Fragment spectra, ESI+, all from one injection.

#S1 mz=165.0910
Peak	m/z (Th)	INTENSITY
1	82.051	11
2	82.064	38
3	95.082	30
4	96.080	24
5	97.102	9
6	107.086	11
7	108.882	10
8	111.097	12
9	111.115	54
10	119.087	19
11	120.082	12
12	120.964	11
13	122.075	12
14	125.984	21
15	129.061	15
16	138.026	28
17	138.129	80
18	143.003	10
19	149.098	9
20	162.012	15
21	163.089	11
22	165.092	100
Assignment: Fragments with one fitting formula: 107.086 C8H11+, 96.080 C6H10N+. RT = 320 s

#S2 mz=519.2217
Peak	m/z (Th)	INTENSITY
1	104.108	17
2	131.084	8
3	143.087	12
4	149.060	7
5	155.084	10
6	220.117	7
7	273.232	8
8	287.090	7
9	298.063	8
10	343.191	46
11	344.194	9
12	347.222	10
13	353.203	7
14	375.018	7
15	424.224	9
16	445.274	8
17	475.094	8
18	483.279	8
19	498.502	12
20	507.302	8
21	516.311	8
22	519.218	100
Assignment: Mass differences fit C6H8O6 to 343.191. Fragments with one fitting formula: 104.108 C5H14NO+. Often a marker: 104.108 (choline); isomers are possible. RT = 320 s

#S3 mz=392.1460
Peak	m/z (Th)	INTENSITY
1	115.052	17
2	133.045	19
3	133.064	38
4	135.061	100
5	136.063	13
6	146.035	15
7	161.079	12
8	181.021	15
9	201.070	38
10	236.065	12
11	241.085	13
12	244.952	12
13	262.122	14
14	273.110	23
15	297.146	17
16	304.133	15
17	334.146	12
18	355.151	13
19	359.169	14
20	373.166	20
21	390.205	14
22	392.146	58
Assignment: Ion formula C24H20F2NO2+; adduct and structure open. RT = 322 s

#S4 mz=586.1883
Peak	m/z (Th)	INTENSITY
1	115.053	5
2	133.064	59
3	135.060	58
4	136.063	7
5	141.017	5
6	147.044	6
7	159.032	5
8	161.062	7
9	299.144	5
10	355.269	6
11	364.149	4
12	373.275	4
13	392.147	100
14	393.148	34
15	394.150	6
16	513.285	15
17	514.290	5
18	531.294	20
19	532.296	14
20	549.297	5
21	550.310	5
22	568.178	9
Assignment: Tentative composition C30H30F2NO9+. Likely class: Organooxygen compounds. (p = 0.88). RT = 322 s.
Fragment ions: 135.060 C9H8F+; 147.044 C9H7O2+; 161.062 C7H10FO3+; 568.178 C30H28F2NO8+ (loss of H2O)

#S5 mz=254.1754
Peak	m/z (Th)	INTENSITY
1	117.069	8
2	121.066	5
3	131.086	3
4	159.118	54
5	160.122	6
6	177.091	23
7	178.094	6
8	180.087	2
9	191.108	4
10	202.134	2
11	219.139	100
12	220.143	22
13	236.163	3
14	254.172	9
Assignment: Tentative formulas, best first: C14H24NO3+, score 0.89. The first would be C14H23NO3 as [M+H]+. If C14H24NO3+: peaks explained: 219.139 C14H19O2+, 177.091 C11H13O2+, 159.118 C12H15+, 121.066 C8H9O+, 117.069 C9H9+. Mass differences fit H2O + NH3 to 219.139. RT = 323 s

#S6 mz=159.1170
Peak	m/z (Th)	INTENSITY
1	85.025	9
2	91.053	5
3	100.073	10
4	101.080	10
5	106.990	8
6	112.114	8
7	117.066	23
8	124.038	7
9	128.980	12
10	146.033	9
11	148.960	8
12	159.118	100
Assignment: Ion formula C12H15+; adduct and structure open. May be an in-source fragment. RT = 324 s

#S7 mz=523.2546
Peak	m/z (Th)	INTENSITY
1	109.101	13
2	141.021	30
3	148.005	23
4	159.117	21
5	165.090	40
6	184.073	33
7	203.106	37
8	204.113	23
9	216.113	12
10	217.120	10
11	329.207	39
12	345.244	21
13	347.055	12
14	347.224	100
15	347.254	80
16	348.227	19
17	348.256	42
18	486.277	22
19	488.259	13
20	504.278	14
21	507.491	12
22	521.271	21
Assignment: Mass differences fit C6H8O6 to 347.224. Fragments with one fitting formula: 159.117 C12H15+, 109.101 C8H13+. RT = 342 s

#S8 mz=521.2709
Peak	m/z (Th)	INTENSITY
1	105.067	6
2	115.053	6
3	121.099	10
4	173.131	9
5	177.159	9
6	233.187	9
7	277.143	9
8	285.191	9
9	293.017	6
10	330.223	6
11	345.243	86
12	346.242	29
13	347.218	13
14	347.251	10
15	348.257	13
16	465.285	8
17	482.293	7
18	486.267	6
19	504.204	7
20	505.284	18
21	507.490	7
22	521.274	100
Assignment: Tentative composition C26H42NaO9+. This scan alone may not settle the call. (p = 0.84). RT = 345 s.
Fragment ions: 233.187 C14H26NaO+; 277.143 C16H21O4+; 345.243 C22H33O3+; 347.218 C19H32NaO4+

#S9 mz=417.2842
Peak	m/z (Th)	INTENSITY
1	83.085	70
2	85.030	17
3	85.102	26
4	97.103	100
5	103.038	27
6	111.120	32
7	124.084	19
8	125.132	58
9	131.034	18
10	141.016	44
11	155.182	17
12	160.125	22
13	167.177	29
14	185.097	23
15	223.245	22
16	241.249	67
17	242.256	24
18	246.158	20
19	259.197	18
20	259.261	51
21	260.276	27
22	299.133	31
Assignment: Tentative composition C22H41O7+. Some main peaks are unassigned, so the spectrum may be mixed. RT = 346 s

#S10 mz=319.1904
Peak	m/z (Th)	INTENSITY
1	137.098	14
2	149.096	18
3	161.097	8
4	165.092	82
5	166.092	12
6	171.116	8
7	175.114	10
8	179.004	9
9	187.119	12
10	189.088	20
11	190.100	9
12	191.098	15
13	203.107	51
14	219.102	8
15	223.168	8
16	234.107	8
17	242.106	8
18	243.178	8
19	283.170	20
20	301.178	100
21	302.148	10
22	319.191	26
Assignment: Ion formula C19H27O4+; adduct and structure open. RT = 361 s

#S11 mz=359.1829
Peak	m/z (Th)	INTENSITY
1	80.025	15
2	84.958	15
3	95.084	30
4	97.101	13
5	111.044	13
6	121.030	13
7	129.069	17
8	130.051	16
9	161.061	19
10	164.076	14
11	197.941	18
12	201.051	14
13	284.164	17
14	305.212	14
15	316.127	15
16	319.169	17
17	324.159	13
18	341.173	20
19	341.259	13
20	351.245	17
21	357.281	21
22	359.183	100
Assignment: Tentative composition C19H28NaO5+. RT = 362 s

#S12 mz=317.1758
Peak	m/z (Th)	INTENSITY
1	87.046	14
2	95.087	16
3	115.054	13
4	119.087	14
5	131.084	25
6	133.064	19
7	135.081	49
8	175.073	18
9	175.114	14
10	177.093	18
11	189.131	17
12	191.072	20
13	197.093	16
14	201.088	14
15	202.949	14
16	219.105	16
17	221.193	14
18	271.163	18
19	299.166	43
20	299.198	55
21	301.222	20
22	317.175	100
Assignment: Mass differences fit H2O to 299.166. Fragments with one fitting formula: 135.081 C9H11O+, 115.054 C9H7+. RT = 401 s

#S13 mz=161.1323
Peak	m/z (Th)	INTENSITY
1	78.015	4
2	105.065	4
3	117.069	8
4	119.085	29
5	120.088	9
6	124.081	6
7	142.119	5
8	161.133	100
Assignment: Tentative composition C12H17+. RT = 415 s

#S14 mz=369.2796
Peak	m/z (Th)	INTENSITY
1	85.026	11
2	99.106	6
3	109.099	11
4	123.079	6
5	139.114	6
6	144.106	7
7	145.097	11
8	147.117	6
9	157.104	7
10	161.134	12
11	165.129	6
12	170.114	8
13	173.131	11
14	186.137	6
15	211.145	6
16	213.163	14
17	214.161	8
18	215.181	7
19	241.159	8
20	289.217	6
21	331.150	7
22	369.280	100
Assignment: Tentative composition C25H37O2+. RT = 425 s

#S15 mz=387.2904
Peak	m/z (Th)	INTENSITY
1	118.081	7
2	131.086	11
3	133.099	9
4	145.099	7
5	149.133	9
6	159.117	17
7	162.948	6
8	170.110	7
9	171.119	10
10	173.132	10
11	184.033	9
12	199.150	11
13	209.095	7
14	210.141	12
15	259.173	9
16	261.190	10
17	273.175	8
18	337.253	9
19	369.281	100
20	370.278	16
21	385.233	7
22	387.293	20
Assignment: Tentative composition C25H39O3+. RT = 426 s

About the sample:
Source: Homo sapiens
Mass spectrometer: maXis 4G
Preparation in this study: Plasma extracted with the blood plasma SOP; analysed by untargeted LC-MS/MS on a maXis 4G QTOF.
Clinical group: healthy
Material: blood plasma
Data set: Nobel twin study blood plasma
Keywords: blood, serum, twins, NAFLD, Cirrhosis
